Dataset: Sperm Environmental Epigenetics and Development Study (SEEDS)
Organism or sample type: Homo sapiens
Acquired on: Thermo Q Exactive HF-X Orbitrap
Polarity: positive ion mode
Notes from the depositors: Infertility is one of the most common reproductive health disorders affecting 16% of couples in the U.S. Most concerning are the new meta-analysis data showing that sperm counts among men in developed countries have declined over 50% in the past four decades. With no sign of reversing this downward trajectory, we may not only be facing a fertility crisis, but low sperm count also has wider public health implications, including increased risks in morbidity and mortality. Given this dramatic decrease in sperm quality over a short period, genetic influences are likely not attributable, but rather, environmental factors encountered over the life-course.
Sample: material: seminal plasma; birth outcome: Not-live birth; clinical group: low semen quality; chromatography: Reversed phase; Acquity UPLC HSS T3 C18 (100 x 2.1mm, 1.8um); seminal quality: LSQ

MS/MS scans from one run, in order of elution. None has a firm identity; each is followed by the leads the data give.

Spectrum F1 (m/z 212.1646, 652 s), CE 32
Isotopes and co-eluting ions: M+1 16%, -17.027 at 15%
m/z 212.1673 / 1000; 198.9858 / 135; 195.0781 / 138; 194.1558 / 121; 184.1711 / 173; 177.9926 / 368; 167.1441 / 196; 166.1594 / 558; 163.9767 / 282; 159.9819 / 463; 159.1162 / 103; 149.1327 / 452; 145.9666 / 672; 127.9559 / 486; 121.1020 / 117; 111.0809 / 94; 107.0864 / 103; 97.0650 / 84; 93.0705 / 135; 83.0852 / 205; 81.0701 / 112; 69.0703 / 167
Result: Precursor loses CH3NO to 167.1441, CH2O2 to 166.1594, C3H9NO2 to 121.1020. By mass alone: 166.1594 C11H20N+, 149.1327 C11H17+, 111.0809 C7H11O+, 97.0650 C6H9O+, 93.0705 C7H9+, 83.0852 C6H11+, 81.0701 C6H9+, 69.0703 C5H9+.

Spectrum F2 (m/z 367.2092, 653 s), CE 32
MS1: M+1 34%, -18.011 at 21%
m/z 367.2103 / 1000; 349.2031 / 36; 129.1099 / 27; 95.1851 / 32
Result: Tentative composition C18H32NaO6+. A better scan would help confirm this.

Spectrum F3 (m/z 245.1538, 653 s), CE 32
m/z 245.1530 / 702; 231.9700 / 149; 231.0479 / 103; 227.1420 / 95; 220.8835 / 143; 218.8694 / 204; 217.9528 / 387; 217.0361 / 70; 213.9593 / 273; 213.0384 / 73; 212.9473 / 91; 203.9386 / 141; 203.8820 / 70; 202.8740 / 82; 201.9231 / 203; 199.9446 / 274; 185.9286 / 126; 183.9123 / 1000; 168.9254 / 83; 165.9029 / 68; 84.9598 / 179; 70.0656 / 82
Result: Composition C16H21O2+; not identified further. A better scan would help confirm this. Much of the strong signal is not assigned to this ion. The spectrum may be mixed.

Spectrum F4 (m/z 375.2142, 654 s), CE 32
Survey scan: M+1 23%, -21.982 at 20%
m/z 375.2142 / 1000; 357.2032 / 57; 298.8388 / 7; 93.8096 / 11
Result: Composition C20H32NaO5+; not identified further. A better scan would help confirm this. (p = 0.98).
Chance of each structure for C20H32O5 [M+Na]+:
PGI2, CCCCCC(O)C=CC1C(O)CC2OC(=CCCCC(=O)O)CC21 0.14
PGD2 (LMFA03010004), CCCCCC(O)C=CC1C(=O)CC(O)C1CC=CCCCC(=O)O 0.09
not listed 0.77
Peak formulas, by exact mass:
m/z 357.2032 C20H30NaO4+ (H2O lost)
m/z 375.2142 C20H32NaO5+ precursor

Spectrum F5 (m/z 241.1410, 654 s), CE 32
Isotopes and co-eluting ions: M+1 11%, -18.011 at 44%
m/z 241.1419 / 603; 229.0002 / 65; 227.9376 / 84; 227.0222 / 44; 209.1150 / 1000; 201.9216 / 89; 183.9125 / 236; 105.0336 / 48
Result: Tentative composition C11H22NaO4+. A better scan would help confirm this. (p = 0.79).
Peak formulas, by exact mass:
m/z 209.1150 C10H18NaO3+ (CH4O lost)
m/z 241.1419 C11H22NaO4+ precursor

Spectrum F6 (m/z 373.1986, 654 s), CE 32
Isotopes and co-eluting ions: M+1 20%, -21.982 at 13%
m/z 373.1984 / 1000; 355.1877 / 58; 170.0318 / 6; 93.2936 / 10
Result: C20H30NaO5+; most likely C20H30O5 as [M+Na]+. No structure assigned. A better scan would help confirm this. (p = 0.89).
Chance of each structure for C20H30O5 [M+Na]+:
C=CC1(C)CC(=O)C2(O)C(C)(O1)C(O)C=C1C(C)(C)CCC(O)C12C 0.15
CC(C)=CCC1C(=O)C(C(=O)C(C)C)C(=O)C1(O)C(=O)CCC(C)C 0.10
not listed 0.75
Peak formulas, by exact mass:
m/z 355.1877 C20H28NaO4+ (H2O lost)
m/z 373.1984 C20H30NaO5+ precursor

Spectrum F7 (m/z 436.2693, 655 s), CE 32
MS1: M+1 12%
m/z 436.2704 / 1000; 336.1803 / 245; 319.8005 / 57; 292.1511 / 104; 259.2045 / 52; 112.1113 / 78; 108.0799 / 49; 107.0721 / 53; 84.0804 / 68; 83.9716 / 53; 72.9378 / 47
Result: Tentative composition C24H38NO6+. A better scan would help confirm this.

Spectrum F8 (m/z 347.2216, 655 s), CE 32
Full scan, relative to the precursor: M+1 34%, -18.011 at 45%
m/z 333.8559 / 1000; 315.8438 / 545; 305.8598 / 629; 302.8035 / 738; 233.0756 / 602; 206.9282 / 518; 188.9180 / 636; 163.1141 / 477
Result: Composition C21H31O4+; not identified further. A better scan would help confirm this.

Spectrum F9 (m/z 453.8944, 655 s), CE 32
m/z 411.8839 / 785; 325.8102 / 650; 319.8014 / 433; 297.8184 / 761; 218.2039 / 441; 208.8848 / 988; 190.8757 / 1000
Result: Likely inorganic or metal-containing ion. (p = 0.80)

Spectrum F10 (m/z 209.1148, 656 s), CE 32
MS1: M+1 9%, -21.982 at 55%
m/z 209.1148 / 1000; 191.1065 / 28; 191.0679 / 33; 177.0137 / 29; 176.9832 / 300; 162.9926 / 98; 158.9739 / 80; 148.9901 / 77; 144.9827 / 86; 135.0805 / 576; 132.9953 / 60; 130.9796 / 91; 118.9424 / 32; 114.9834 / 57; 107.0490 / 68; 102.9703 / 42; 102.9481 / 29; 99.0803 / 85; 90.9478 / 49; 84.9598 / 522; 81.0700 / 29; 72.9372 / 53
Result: Composition C10H18NaO3+; not identified further. This ion alone may not settle the call.

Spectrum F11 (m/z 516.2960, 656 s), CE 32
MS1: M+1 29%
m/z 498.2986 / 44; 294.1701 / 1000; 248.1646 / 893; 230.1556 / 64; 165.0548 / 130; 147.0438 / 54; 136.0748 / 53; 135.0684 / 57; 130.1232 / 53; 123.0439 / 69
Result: Tentative composition C29H42NO7+. A better scan would help confirm this. (p = 0.78).
Chance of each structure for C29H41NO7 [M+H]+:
CCC(C)C(C(=O)O)N1Cc2c(cc(O)c3c2OC2(C3)C(C)CCC3C(C)(C)C(O)C(O)CC32C)C1=O 0.29
not listed 0.71
Peak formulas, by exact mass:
m/z 123.0439 C7H7O2+
m/z 130.1232 C7H16NO+
m/z 147.0438 C9H7O2+
m/z 165.0548 C9H9O3+
m/z 248.1646 C15H22NO2+
m/z 294.1701 C16H24NO4+

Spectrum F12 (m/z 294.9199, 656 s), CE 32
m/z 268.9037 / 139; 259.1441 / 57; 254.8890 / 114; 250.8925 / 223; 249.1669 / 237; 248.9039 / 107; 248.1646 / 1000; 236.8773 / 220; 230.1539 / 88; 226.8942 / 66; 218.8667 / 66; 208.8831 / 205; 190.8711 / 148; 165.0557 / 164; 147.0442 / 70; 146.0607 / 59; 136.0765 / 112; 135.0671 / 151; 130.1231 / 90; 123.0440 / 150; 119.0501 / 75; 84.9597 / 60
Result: Likely inorganic or metal-containing ion. A better scan would help confirm this. (p = 0.78) The spectrum may be mixed.

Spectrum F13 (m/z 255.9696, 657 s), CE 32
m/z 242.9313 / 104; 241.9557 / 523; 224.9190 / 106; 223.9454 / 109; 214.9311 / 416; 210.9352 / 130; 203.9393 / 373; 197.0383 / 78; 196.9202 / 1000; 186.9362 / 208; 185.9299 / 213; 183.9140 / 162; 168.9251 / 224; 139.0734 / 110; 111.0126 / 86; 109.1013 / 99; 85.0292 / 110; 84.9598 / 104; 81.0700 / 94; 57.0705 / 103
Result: Likely inorganic or metal-containing ion. (p = 0.80) The spectrum may be mixed.

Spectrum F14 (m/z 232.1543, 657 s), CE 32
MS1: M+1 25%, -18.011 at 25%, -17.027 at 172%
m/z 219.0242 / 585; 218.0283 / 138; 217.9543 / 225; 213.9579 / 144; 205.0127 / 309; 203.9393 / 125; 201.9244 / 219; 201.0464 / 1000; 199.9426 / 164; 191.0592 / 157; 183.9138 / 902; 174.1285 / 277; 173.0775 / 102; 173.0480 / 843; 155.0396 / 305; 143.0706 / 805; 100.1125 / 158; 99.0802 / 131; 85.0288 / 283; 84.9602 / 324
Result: Precursor loses C5H8O4 to 100.1125. By mass alone: 143.0706 C7H11O3+, 100.1125 C6H14N+, 99.0802 C6H11O+, 85.0288 C4H5O2+.

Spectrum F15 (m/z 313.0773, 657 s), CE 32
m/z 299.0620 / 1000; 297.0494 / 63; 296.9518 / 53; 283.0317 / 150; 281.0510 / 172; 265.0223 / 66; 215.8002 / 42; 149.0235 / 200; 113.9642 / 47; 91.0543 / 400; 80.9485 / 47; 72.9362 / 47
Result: By mass alone: 91.0543 C7H7+. The spectrum may be mixed.

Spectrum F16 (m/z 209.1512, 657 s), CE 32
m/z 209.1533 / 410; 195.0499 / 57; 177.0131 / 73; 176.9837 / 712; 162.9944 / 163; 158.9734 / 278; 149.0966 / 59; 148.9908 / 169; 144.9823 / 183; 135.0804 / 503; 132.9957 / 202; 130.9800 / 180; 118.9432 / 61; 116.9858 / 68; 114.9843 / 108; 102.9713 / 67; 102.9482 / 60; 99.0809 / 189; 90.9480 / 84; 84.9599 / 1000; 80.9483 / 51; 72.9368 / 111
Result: By mass alone: 149.0966 C10H13O+, 135.0804 C9H11O+, 99.0809 C6H11O+. The spectrum may be mixed.

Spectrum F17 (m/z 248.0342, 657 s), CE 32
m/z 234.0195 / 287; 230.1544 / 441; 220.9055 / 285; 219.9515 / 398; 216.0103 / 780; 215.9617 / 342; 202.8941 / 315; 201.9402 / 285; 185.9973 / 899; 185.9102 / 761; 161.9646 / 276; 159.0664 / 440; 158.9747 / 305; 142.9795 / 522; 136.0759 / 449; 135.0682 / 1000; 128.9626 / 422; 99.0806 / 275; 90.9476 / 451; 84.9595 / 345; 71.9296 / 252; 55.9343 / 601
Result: Likely inorganic or metal-containing ion. (p = 0.80)

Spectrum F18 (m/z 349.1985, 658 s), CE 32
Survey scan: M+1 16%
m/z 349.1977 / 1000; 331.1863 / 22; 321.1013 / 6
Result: Tentative composition C18H30NaO5+. A better scan would help confirm this.

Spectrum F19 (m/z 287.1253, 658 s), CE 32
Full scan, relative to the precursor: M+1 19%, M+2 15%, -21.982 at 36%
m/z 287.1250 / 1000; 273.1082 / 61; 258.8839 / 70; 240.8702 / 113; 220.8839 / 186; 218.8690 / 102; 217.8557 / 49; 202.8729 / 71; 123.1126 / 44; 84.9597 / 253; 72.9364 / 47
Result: Composition C15H20NaO4+; not identified further. This ion alone may not settle the call.

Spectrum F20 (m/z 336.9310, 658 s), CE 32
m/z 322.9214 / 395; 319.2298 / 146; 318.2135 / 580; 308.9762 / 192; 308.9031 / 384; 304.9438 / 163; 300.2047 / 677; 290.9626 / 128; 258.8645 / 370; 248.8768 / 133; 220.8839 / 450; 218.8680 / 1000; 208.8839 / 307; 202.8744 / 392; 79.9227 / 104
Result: Likely inorganic or metal-containing ion. (p = 0.80) The spectrum may be mixed.

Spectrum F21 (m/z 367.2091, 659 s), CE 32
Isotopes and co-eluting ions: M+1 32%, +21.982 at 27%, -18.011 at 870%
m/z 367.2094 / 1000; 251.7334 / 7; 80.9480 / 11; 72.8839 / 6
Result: Tentative composition C18H32NaO6+. A better scan would help confirm this.

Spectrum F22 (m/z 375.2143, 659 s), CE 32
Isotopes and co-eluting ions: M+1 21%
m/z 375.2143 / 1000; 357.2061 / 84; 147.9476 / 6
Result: Composition C20H32NaO5+; not identified further. A better scan would help confirm this.
